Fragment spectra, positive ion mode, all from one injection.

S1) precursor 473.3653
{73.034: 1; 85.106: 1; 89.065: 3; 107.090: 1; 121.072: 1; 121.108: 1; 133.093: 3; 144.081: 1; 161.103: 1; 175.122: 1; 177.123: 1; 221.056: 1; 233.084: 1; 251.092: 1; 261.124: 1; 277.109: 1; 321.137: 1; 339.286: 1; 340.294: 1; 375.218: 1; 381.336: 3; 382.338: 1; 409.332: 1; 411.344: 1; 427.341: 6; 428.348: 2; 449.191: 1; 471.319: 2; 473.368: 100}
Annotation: Ion formula probably C30H49O4+. This scan alone may not settle the call. It comes off at 7.2 min.

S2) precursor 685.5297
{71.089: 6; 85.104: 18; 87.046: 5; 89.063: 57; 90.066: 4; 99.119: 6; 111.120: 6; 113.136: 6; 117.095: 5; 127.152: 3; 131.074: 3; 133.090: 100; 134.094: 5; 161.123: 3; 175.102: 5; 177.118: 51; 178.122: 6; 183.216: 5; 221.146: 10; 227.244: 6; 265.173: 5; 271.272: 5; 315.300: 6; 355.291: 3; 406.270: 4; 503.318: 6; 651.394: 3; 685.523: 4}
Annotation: By mass alone: 99.119 C7H15+, 87.046 C4H7O2+. Formula: undetermined. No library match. It comes off at 7.3 min.

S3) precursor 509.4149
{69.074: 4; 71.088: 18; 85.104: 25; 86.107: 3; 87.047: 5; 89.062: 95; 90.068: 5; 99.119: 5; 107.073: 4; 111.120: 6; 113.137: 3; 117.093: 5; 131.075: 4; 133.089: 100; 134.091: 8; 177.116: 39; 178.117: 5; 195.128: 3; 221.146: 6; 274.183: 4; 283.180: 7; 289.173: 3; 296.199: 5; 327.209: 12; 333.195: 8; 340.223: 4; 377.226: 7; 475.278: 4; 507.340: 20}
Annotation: By mass alone: 117.093 C6H13O2+, 71.088 C5H11+. Formula: undetermined. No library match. It comes off at 7.3 min.

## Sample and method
Source: Homo sapiens
Instrument: maXis
Preparation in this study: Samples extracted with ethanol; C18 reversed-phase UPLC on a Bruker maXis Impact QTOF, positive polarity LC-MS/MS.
Material: oral cavity swab
Clinical group: healthy late preterm infant
Method: C18 RP-UPLC maXis Impact positive mode
